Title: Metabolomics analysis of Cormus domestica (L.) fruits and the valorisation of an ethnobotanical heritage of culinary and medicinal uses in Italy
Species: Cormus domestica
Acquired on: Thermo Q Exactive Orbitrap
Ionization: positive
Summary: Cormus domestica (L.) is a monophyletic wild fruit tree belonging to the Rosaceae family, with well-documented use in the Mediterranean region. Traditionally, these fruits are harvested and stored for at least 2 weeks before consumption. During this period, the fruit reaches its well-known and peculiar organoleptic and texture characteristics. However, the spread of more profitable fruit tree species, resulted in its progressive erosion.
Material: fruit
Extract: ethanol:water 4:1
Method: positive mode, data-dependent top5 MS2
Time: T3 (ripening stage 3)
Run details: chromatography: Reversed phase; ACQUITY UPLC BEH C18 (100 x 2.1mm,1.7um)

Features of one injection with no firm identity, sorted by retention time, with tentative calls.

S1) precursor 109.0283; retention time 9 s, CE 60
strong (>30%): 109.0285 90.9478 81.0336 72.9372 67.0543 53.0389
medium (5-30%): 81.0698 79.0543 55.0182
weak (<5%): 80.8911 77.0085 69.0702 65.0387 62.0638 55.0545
Composition C6H5O2+; not identified further.

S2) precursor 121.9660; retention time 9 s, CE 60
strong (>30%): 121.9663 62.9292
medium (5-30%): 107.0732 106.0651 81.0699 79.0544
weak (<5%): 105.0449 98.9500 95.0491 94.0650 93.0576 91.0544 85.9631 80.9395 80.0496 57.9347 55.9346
Likely inorganic or metal-containing ion. The spectrum may be mixed.

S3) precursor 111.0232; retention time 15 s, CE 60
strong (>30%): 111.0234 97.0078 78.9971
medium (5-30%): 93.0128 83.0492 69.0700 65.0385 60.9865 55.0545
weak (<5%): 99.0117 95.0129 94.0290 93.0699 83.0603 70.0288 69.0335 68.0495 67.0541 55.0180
Losses from the precursor: CH4O to 78.9971. Formula: undetermined. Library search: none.

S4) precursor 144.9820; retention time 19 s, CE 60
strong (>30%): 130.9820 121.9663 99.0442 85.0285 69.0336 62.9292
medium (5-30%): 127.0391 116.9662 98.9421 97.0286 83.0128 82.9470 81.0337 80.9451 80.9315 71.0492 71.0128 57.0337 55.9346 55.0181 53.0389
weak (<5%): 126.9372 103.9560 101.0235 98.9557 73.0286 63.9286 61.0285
Likely inorganic or metal-containing ion. This scan alone may not settle the call. The spectrum may be mixed.

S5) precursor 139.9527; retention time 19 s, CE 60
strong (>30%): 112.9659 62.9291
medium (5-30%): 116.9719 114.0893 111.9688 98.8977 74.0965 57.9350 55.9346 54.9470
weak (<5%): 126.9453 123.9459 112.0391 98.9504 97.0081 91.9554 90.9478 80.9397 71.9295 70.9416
Likely inorganic or metal-containing ion.

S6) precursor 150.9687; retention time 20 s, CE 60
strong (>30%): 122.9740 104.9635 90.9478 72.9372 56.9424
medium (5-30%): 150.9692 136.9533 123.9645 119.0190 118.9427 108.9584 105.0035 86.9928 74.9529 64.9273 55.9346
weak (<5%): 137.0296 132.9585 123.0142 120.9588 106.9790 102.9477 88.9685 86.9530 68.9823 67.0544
Likely inorganic or metal-containing ion.

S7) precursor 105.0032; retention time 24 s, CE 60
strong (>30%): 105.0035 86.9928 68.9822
Likely magnesium adduct ion: MgCH5O4+.

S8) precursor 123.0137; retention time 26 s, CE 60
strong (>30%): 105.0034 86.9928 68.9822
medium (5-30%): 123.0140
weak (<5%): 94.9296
Likely magnesium adduct ion: MgCH7O5+.

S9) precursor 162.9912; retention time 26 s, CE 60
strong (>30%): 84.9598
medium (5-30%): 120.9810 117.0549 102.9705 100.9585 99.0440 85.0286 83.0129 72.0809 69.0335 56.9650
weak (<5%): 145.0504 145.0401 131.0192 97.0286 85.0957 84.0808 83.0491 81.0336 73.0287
Likely inorganic or metal-containing ion.

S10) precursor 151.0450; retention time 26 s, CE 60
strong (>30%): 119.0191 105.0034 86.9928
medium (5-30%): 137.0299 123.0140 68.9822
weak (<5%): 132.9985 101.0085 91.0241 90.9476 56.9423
Losses from the precursor: C2H4 to 123.0140, CH4O to 119.0191, C2H6O to 105.0034. Formula: undetermined. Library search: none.

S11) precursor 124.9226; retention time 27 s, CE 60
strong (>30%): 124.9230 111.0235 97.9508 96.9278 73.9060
Likely inorganic or metal-containing ion.

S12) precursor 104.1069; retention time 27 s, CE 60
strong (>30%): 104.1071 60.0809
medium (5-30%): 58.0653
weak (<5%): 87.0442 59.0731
Tentatively Choline, C[N+](C)(C)CCO or a related isomer (C5H14NO, [M]+). Likely class: Organonitrogen compounds.
Possible structures for C5H14NO [M]+ (probability): Choline, C[N+](C)(C)CCO: 47% | not listed: 53%
Peak formulas, by exact mass: 58.0653 = C3H8N+ loss of C2H6O | 60.0809 = C3H10N+ loss of C2H4O | 104.1071 = C5H14NO+ precursor

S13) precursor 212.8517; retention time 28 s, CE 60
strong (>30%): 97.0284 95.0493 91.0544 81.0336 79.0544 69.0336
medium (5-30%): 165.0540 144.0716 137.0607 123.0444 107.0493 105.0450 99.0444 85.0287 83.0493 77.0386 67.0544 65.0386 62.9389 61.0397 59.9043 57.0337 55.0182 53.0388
Formula: undetermined. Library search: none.

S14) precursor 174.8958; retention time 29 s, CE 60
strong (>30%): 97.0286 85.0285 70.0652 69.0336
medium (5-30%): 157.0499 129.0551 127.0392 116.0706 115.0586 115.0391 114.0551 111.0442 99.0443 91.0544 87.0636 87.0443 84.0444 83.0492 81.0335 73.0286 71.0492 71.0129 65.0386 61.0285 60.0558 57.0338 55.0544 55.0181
Formula: undetermined. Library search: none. The spectrum may be mixed.

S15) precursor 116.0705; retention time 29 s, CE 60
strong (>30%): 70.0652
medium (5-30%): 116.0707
Likely formula C5H9NO2 ([M+H]+, ion C5H10NO2+). Likely class: Carboxylic acids and derivatives. This scan alone may not settle the call.
Possible structures for C5H9NO2 [M+H]+ (probability): Proline, O=C(O)C1CCCN1: 31% | not listed: 69%
Peak formulas, by exact mass: 70.0652 = C4H8N+ loss of CH2O2 | 116.0707 = C5H10NO2+ precursor

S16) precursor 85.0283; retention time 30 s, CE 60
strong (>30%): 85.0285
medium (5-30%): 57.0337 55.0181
Composition C4H5O2+; not identified further. May be an in-source fragment.
Peak formulas, by exact mass: 55.0181 = C3H3O+ loss of CH2O | 57.0337 = C3H5O+ loss of CO | 85.0285 = C4H5O2+ precursor

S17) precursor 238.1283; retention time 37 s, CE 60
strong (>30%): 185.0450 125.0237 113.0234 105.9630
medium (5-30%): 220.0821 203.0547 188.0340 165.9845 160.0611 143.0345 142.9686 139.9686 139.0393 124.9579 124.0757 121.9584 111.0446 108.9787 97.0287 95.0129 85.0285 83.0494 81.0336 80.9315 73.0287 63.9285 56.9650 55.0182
Ion formula probably C9H20NO6+. Another ion of the same compound would help confirm this. Much of the strong signal is not assigned to this ion.

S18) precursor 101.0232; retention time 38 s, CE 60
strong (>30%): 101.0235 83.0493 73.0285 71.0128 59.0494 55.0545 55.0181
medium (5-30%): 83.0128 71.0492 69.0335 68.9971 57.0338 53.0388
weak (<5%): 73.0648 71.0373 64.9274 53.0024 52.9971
Likely formula C4H4O3 ([M+H]+, ion C4H5O3+).
Peak formulas, by exact mass: 55.0181 = C3H3O+ loss of CH2O2 | 57.0338 = C3H5O+ loss of CO2 | 68.9971 = C3HO2+ loss of CH4O | 71.0128 = C3H3O2+ loss of CH2O | 73.0285 = C3H5O2+ loss of CO | 83.0128 = C4H3O2+ loss of H2O | 101.0235 = C4H5O3+ precursor

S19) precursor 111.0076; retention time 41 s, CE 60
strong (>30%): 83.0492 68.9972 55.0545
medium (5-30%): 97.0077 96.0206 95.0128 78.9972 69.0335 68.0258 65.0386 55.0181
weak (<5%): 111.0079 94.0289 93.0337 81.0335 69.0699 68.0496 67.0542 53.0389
Composition C5H3O3+; not identified further. May be an in-source fragment. The spectrum may be mixed.
